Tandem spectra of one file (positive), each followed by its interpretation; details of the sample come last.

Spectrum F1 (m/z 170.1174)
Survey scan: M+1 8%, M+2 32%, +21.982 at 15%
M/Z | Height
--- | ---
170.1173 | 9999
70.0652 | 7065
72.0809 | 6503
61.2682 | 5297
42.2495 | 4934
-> Composition C9H16NO2+; not identified further. Confidence 1.00. tR 14.4 min. CE 50.
Assigned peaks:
  m/z 170.1173 C9H16NO2+ (precursor)
  m/z 72.0809 C4H10N+ loss of C5H6O2
  m/z 70.0652 C4H8N+ loss of C5H8O2

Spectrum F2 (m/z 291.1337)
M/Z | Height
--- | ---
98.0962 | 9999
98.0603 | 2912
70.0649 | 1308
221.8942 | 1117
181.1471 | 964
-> C15H19N2O4+; most likely C15H18N2O4 as [M+H]+. No structure assigned. Confidence 0.87. The spectrum may be mixed. tR 14.2 min. CE 50.
Assigned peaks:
  m/z 98.0962 C6H12N+ loss of C9H7NO4
  m/z 98.0603 C5H8NO+ loss of C10H11NO3
  m/z 70.0649 C4H8N+

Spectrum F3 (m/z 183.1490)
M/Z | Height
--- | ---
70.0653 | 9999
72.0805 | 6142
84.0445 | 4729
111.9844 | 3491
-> C10H19N2O+; most likely C10H18N2O as [M+H]+. No structure assigned. Likely class: Carboxylic acids and derivatives. Confidence 0.73. The spectrum may be mixed. tR 14.9 min. CE 50.
Assigned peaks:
  m/z 84.0445 C4H6NO+ loss of C6H13N
  m/z 72.0805 C4H10N+ loss of C6H9NO
  m/z 70.0653 C4H8N+ loss of C6H11NO

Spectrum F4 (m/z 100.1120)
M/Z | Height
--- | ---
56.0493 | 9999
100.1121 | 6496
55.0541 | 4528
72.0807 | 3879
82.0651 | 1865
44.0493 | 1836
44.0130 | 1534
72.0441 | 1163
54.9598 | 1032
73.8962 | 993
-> C6H14N+; most likely C6H13N as [M+H]+. No structure assigned. Confidence 0.88. The spectrum may be mixed. tR 12.4 min. CE 50.
Assigned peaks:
  m/z 100.1121 C6H14N+ (precursor)
  m/z 72.0807 C4H10N+ loss of C2H4
  m/z 56.0493 C3H6N+ loss of C3H8
  m/z 55.0541 C4H7+ loss of C2H7N
  m/z 44.0493 C2H6N+ loss of C4H8
Ranked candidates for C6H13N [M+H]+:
  Cyclohexylamine, NC1CCCCC1 0.05
  4-Methylpiperidine, CC1CCNCC1 0.05
  Hexamethyleneimine, C1CCCNCC1 0.04
  other 0.86

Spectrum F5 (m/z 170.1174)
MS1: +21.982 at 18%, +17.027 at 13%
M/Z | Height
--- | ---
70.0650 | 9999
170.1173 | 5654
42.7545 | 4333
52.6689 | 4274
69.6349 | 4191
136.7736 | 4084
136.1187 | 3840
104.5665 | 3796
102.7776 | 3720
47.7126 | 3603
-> Composition C9H16NO2+; not identified further. This scan alone may not settle the call. Much of the strong signal is not assigned to this ion. tR 12.5 min. CE 50.

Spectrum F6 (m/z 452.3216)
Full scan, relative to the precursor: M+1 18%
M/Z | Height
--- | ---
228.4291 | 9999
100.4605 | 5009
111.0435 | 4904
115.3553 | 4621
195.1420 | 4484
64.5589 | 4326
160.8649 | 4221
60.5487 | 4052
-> Ion formula probably C22H46NO8+. Much of the strong signal is not assigned to this ion. tR 13.4 min. CE 50.

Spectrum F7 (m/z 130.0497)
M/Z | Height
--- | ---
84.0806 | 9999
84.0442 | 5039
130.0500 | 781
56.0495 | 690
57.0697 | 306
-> Composition C5H8NO3+; not identified further. Much of the strong signal is not assigned to this ion. The spectrum may be mixed. tR 14.4 min. CE 50.

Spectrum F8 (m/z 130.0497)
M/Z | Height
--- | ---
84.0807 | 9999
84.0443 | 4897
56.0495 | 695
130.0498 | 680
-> Composition C5H8NO3+; not identified further. Much of the strong signal is not assigned to this ion. The spectrum may be mixed. tR 15.6 min. CE 50.

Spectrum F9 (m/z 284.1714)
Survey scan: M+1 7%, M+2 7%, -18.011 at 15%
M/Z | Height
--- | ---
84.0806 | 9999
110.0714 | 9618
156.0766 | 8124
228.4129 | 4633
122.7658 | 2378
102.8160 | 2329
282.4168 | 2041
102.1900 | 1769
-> [M+H]+ of C12H21N5O3; probably lysylhistidine, NCCCCC(N)C(=O)NC(Cc1cnc[nH]1)C(=O)O or a near isomer. Likely class: Carboxylic acids and derivatives. Confidence 0.72. tR 12.7 min. CE 50.
Assigned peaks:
  m/z 156.0766 C6H10N3O2+ loss of C6H12N2O
  m/z 110.0714 C5H8N3+ loss of C7H14N2O3
  m/z 84.0806 C5H10N+
Ranked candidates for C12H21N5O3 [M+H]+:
  lysylhistidine, NCCCCC(N)C(=O)NC(Cc1cnc[nH]1)C(=O)O 0.72
  other 0.28

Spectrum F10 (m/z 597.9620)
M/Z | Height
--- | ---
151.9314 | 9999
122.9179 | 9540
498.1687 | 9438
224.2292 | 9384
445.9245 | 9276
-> Reads as inorganic or metal-containing ion. Confidence 0.65. tR 13.7 min. CE 50.

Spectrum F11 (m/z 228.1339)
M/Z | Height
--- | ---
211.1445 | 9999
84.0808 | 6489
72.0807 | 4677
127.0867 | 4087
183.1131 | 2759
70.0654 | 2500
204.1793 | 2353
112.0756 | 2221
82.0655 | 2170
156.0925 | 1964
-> Composition C10H18N3O3+; not identified further. This ion alone may not settle the call. Confidence 0.98. The spectrum may be mixed. tR 14.3 min. CE 50.
Assigned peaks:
  m/z 183.1131 C9H15N2O2+ loss of CH3NO
  m/z 127.0867 C6H11N2O+ loss of C4H7NO2
  m/z 112.0756 C6H10NO+ loss of C4H8N2O2
  m/z 84.0808 C5H10N+ loss of C5H8N2O3
  m/z 82.0655 C5H8N+ loss of C5H10N2O3
  m/z 72.0807 C4H10N+ loss of C6H8N2O3
  m/z 70.0654 C4H8N+ loss of C6H10N2O3

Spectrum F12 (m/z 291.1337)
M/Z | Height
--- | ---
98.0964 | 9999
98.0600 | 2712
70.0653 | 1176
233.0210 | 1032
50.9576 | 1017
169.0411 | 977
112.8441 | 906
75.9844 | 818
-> C15H19N2O4+; most likely C15H18N2O4 as [M+H]+. No structure assigned. Confidence 0.86. The spectrum may be mixed. tR 13.5 min. CE 50.
Assigned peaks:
  m/z 98.0964 C6H12N+ loss of C9H7NO4
  m/z 98.0600 C5H8NO+ loss of C10H11NO3
  m/z 70.0653 C4H8N+

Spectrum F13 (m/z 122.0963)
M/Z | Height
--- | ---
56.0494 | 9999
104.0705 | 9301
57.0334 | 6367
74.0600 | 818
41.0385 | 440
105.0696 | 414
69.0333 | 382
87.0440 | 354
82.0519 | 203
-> Composition C8H12N+; not identified further. The spectrum may be mixed. tR 13.8 min. CE 50.

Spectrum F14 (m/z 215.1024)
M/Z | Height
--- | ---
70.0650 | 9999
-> C9H15N2O4+; most likely C9H14N2O4 as [M+H]+. No structure assigned. Likely class: Carboxylic acids and derivatives. Confidence 0.88. The spectrum may be mixed. tR 13.0 min. CE 50.
Assigned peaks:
  m/z 70.0650 C4H8N+ loss of C5H7NO4

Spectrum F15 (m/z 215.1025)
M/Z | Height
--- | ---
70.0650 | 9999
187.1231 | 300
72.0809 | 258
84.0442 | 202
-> C9H15N2O4+; most likely C9H14N2O4 as [M+H]+. No structure assigned. Likely class: Carboxylic acids and derivatives. Confidence 0.88. The spectrum may be mixed. tR 14.0 min. CE 50.
Assigned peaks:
  m/z 70.0650 C4H8N+ loss of C5H7NO4

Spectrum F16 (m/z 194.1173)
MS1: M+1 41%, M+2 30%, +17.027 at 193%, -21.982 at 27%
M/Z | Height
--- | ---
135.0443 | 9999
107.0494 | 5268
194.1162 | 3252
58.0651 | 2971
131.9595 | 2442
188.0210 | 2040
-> Mass differences fit C3H9N to 135.0443. Low-mass fragments fit 107.0494 C7H7O+, 58.0651 C3H8N+. No formula scored well. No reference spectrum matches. tR 12.7 min. CE 50.

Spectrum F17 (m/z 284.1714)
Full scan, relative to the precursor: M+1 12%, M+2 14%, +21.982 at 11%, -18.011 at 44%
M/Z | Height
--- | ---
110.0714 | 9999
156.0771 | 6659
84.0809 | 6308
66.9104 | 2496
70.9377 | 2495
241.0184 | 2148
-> [M+H]+ of C12H21N5O3; a weak lead is lysylhistidine, NCCCCC(N)C(=O)NC(Cc1cnc[nH]1)C(=O)O or something close to it. Likely class: Carboxylic acids and derivatives. Confidence 0.70. tR 14.6 min. CE 50.
Assigned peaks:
  m/z 156.0771 C6H10N3O2+ loss of C6H12N2O
  m/z 110.0714 C5H8N3+ loss of C7H14N2O3
  m/z 84.0809 C5H10N+
Ranked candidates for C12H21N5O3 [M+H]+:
  lysylhistidine, NCCCCC(N)C(=O)NC(Cc1cnc[nH]1)C(=O)O 0.70
  other 0.30

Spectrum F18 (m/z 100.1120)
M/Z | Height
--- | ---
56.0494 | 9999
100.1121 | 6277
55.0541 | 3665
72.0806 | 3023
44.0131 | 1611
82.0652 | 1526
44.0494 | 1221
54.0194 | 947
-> C6H14N+; most likely C6H13N as [M+H]+. No structure assigned. Confidence 0.88. The spectrum may be mixed. tR 14.2 min. CE 50.
Assigned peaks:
  m/z 100.1121 C6H14N+ (precursor)
  m/z 72.0806 C4H10N+ loss of C2H4
  m/z 56.0494 C3H6N+ loss of C3H8
  m/z 55.0541 C4H7+ loss of C2H7N
  m/z 44.0494 C2H6N+ loss of C4H8
Ranked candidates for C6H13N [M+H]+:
  Cyclohexylamine, NC1CCCCC1 0.05
  4-Methylpiperidine, CC1CCNCC1 0.05
  Hexamethyleneimine, C1CCCNCC1 0.04
  other 0.86

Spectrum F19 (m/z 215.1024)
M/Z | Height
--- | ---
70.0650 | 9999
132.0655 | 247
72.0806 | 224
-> C9H15N2O4+; most likely C9H14N2O4 as [M+H]+. No structure assigned. Likely class: Carboxylic acids and derivatives. Confidence 0.88. The spectrum may be mixed. tR 14.8 min. CE 50.
Assigned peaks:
  m/z 70.0650 C4H8N+ loss of C5H7NO4

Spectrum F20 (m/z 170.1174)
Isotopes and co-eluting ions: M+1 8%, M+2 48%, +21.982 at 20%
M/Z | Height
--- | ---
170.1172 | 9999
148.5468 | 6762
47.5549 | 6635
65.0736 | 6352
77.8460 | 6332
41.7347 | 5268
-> Composition C9H16NO2+; not identified further. This scan alone may not settle the call. Much of the strong signal is not assigned to this ion. tR 15.7 min. CE 50.

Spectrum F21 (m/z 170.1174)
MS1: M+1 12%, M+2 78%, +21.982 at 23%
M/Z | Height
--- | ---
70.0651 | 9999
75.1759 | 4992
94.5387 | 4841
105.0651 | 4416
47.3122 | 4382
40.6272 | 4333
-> C9H16NO2+; most likely C9H15NO2 as [M+H]+. No structure assigned. Much of the strong signal is not assigned to this ion. tR 12.8 min. CE 50.

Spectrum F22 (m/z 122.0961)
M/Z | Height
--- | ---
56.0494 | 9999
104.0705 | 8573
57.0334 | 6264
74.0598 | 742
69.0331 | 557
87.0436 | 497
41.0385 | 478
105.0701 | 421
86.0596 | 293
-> Composition C8H12N+; not identified further. The spectrum may be mixed. tR 14.8 min. CE 50.

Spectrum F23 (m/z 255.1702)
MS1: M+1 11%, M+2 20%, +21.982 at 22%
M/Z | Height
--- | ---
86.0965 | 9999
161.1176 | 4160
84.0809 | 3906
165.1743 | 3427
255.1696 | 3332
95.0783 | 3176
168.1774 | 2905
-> Ion formula probably C13H23N2O3+. This scan alone may not settle the call. Confidence 0.88. tR 13.6 min. CE 50.
Assigned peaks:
  m/z 255.1696 C13H23N2O3+ (precursor)
  m/z 161.1176 C8H17O3+ loss of C5H6N2
  m/z 86.0965 C5H12N+ loss of C8H11NO3
  m/z 84.0809 C5H10N+ loss of C8H13NO3

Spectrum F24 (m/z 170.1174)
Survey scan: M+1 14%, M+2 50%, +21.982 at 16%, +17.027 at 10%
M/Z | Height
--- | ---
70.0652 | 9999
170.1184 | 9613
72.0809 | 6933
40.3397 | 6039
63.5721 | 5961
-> Composition C9H16NO2+; not identified further. Confidence 1.00. tR 14.2 min. CE 50.
Assigned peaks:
  m/z 170.1184 C9H16NO2+ (precursor)
  m/z 72.0809 C4H10N+ loss of C5H6O2
  m/z 70.0652 C4H8N+ loss of C5H8O2

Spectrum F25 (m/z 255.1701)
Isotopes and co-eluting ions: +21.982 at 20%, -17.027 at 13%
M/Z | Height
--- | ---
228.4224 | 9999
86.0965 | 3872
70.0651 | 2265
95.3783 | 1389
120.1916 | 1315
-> Ion formula probably C13H23N2O3+. Much of the strong signal is not assigned to this ion. tR 12.6 min. CE 50.

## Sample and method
Instrument: Thermo Orbitrap Exploris 240
Run type: blank
This injection: material: Bacterial cells
Dataset: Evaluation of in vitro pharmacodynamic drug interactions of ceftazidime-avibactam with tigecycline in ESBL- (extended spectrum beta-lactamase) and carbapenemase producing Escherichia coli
